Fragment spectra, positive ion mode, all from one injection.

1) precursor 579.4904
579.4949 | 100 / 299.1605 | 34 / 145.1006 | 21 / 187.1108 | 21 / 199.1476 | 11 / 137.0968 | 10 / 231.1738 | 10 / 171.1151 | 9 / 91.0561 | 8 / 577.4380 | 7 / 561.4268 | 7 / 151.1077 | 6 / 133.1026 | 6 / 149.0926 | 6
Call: By mass alone: 145.1006 C11H13+. Retention time: 10.9 min.

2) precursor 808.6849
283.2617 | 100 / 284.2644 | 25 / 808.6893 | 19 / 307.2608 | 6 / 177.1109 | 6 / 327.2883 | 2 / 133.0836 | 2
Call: Best ion formula, uncertain: C45H94NO10+. Retention time: 10.9 min.
Possible structures for C45H90O10 [M+NH4]+ (probability): CCCCCCCCCCCCCCCC(=O)OCCOCCOCCOCCOCCOCCOCCOCCOCCCCCCCCCCCCC: 0.48; none of these: 0.52
Peak formulas, by exact mass: 283.2617 = C18H35O2+; 307.2608 = C20H35O2+; 808.6893 = C45H94NO10+ (precursor)

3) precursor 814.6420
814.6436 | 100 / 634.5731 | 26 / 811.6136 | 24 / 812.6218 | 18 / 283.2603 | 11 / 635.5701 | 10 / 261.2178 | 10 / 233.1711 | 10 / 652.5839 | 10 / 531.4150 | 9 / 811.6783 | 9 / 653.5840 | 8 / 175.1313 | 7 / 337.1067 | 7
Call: Best ion formula, uncertain: C46H88NO10+. A better scan would help confirm this. Retention time: 10.9 min.

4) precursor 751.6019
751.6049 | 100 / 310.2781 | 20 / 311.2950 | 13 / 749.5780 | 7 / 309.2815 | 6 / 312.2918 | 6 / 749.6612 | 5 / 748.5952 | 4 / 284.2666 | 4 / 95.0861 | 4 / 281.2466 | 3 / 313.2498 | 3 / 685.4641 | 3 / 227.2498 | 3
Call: By mass alone: 95.0861 C7H11+. Retention time: 10.9 min.

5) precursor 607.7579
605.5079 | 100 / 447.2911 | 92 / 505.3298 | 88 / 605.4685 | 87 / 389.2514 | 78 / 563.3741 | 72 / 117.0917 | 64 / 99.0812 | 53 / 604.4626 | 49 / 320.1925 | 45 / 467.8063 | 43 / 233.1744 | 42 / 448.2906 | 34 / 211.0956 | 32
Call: Not annotated. Retention time: 10.9 min.

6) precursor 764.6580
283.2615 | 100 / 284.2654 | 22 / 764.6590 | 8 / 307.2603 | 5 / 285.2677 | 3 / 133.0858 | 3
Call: Best ion formula, uncertain: C43H90NO9+. Retention time: 10.9 min.
Possible structures for C43H86O9 [M+NH4]+ (probability): CCCCCCCCCCCCCCCC(=O)OCCOCCOCCOCCOCCOCCOCCOCCCCCCCCCCCCC: 0.48; none of these: 0.52
Peak formulas, by exact mass: 283.2615 = C18H35O2+; 764.6590 = C43H90NO9+ (precursor)

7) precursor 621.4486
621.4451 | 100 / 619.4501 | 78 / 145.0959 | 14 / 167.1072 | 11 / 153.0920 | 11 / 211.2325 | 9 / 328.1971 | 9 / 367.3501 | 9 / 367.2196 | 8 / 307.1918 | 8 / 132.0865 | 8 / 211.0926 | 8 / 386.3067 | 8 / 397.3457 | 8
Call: Best ion formula, uncertain: C38H62NaO5+. This ion alone may not settle the call. Retention time: 10.9 min.

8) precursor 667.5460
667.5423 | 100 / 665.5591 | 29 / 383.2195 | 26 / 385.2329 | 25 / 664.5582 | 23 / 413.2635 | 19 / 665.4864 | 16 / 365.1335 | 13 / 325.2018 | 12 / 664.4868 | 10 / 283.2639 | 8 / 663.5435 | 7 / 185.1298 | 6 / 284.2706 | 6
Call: Not annotated. Retention time: 10.9 min.

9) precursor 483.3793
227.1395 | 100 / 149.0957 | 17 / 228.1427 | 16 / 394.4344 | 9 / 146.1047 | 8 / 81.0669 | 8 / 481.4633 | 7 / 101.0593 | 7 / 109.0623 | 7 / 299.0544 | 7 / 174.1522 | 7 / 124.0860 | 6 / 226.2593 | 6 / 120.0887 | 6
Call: By mass alone: 149.0957 C10H13O+, 124.0860 C6H10N3+. Retention time: 11.0 min.

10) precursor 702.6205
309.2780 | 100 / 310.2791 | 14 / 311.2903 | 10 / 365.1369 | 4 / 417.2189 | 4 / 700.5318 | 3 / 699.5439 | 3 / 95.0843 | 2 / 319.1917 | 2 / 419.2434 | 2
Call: Best ion formula, uncertain: C41H84NO7+. Retention time: 11.0 min.
Peak formulas, by exact mass: 309.2780 = C20H37O2+

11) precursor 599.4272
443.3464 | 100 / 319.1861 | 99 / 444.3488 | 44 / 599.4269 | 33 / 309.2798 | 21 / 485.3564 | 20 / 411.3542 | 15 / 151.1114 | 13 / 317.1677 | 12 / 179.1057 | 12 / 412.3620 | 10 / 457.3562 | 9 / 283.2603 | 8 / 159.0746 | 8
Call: Best ion formula, uncertain: C37H59O6+. A better scan would help confirm this. Much of the strong signal is not assigned to this ion. Retention time: 11.1 min.

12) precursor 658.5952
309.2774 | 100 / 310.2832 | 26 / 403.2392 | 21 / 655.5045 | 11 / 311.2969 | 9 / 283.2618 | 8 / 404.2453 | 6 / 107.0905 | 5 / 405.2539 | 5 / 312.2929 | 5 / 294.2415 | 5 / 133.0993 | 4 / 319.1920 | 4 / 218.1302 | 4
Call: Formula candidates: C39H80NO6+ (36% of fragment height). Retention time: 11.1 min.

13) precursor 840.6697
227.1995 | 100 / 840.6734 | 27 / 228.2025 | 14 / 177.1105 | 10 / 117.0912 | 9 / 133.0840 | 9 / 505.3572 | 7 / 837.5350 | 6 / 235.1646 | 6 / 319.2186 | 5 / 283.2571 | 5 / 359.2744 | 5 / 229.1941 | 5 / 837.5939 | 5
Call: Tentatively the lipid HexCer 46:6;O2 (C52H91NO8, [M+H-H2O]+). Retention time: 11.1 min.
Peak formulas, by exact mass: 117.0912 = C6H13O2+; 227.1995 = C14H27O2+; 229.1941 = C17H25+; 840.6734 = C52H90NO7+ (precursor)

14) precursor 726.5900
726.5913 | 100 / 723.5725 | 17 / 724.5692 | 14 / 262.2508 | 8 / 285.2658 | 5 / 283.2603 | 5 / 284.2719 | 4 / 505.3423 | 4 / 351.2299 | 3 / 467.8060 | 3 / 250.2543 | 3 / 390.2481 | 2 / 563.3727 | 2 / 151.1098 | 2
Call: Composition C42H80NO8+; not identified further. A better scan would help confirm this. Retention time: 11.1 min.

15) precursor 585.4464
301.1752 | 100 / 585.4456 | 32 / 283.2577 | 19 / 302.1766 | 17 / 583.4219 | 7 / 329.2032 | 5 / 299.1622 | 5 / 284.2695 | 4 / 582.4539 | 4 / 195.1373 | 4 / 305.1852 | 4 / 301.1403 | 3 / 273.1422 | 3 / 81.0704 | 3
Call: Best ion formula, uncertain: C37H61O5+. A better scan would help confirm this. Much of the strong signal is not assigned to this ion. Retention time: 11.1 min.

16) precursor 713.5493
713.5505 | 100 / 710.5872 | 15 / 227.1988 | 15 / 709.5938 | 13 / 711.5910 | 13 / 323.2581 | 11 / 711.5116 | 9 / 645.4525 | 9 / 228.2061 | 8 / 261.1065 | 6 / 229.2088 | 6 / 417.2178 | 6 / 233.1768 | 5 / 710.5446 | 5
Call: Unassigned. Retention time: 11.2 min.

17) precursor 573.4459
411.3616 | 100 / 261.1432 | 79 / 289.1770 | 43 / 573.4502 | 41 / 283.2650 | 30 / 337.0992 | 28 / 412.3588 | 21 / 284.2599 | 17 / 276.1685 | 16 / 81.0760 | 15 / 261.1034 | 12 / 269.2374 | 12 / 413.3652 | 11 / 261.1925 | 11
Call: Best ion formula, uncertain: C36H61O5+. A better scan would help confirm this. Retention time: 11.2 min.

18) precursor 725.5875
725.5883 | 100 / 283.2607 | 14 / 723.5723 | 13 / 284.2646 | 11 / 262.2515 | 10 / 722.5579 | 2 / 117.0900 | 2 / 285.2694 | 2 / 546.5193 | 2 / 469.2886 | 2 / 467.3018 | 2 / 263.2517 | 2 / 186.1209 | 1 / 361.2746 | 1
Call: Best ion formula, uncertain: C41H82NaO8+. This ion alone may not settle the call. Retention time: 11.2 min.

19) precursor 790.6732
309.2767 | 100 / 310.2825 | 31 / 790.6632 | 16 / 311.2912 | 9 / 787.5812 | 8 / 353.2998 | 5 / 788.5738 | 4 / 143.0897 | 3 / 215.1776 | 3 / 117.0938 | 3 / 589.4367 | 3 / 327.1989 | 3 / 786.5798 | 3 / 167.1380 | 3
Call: Likely formula C45H88O9 ([M+NH4]+, ion C45H92NO9+). A better scan would help confirm this. Retention time: 11.3 min.
Possible structures for C45H88O9 [M+NH4]+ (probability): CCCCCCCCC=CCCCCCCCC(=O)OCCOCCOCCOCCOCCOCCOCCOCCCCCCCCCCCCC (in silico): 0.15; none of these: 0.85
Peak formulas, by exact mass: 309.2767 = C20H37O2+

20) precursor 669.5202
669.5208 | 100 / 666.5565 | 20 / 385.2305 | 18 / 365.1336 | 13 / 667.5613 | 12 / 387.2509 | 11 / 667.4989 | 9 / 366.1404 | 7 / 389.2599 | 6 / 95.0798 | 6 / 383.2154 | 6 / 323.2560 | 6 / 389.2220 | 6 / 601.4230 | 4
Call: Unassigned. Retention time: 11.3 min.

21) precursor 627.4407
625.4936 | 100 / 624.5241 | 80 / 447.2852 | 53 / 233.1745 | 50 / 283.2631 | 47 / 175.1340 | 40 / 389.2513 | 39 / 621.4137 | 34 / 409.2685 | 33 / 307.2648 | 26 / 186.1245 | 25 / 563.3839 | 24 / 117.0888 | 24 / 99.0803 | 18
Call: By mass alone: 99.0803 C6H11O+. Retention time: 11.3 min.

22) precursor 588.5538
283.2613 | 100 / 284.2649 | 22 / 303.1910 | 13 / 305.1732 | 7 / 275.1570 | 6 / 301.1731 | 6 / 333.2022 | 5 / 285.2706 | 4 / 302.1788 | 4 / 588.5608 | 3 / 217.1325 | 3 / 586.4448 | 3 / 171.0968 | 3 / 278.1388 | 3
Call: Likely formula C35H70O5 ([M+NH4]+, ion C35H74NO5+). Retention time: 11.3 min.
Possible structures for C35H70O5 [M+NH4]+ (probability): 2-[2-(2-tridecoxyethoxy)ethoxy]ethyl hexadecanoate, CCCCCCCCCCCCCCCC(=O)OCCOCCOCCOCCCCCCCCCCCCC: 0.52; none of these: 0.48
Peak formulas, by exact mass: 283.2613 = C18H35O2+; 588.5608 = C35H74NO5+ (precursor)

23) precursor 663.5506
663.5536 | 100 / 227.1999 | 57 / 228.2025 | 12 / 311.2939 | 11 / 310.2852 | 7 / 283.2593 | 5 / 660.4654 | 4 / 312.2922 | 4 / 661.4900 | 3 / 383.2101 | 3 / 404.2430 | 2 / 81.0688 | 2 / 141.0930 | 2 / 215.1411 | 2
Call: Best ion formula, uncertain: C41H75O6+. A better scan would help confirm this. Retention time: 11.3 min.
Peak formulas, by exact mass: 227.1999 = C14H27O2+; 311.2939 = C20H39O2+; 663.5536 = C41H75O6+ (precursor)

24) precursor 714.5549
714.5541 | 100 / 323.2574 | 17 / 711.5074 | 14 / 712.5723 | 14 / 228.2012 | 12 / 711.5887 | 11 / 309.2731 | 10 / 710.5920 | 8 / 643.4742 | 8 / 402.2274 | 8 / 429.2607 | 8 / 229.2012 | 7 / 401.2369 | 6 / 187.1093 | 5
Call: Not annotated. Retention time: 11.3 min.

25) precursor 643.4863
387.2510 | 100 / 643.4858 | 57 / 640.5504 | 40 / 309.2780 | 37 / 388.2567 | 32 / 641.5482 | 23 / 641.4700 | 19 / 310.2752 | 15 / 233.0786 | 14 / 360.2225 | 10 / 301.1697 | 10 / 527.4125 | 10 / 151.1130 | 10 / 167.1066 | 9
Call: Best ion formula, uncertain: C38H68NaO6+. A better scan would help confirm this. Retention time: 11.4 min.

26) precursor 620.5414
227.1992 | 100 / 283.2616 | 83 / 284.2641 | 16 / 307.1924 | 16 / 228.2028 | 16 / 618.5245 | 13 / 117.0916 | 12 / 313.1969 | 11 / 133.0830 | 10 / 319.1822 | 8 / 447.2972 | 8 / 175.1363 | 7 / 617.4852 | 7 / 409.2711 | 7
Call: Best ion formula, uncertain: C35H74NO7+. A better scan would help confirm this. Retention time: 11.4 min.
Possible structures for C35H70O7 [M+NH4]+ (probability): CCCCCCCCCCCCCOCCOCCOCCOCCOCCOC(=O)CCCCCCCCCCC: 0.31; none of these: 0.69
Peak formulas, by exact mass: 117.0916 = C6H13O2+; 227.1992 = C14H27O2+; 283.2616 = C18H35O2+

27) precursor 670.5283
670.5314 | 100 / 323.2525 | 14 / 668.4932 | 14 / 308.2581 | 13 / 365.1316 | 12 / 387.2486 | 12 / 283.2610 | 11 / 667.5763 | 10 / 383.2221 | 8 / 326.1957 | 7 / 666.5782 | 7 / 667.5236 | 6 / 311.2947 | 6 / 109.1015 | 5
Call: By mass alone: 109.1015 C8H13+. Retention time: 11.4 min.

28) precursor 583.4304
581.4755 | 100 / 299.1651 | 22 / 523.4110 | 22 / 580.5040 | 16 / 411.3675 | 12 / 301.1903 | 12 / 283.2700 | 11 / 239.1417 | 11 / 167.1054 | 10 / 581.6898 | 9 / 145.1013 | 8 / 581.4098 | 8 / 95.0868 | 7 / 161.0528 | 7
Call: Best ion formula, uncertain: C35H60NaO5+. This ion alone may not settle the call. Much of the strong signal is not assigned to this ion. Retention time: 11.4 min.

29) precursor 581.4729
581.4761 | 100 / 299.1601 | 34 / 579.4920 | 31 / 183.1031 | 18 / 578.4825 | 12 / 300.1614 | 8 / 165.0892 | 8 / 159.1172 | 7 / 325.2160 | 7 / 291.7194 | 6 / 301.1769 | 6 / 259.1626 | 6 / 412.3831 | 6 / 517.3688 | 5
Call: Best ion formula, uncertain: C33H66NaO6+. This ion alone may not settle the call. Retention time: 11.5 min.

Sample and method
Source: Homo sapiens
MS platform: maXis
Study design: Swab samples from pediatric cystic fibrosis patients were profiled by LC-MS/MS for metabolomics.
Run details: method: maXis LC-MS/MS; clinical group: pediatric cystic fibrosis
Data set: Pediatric CF samples
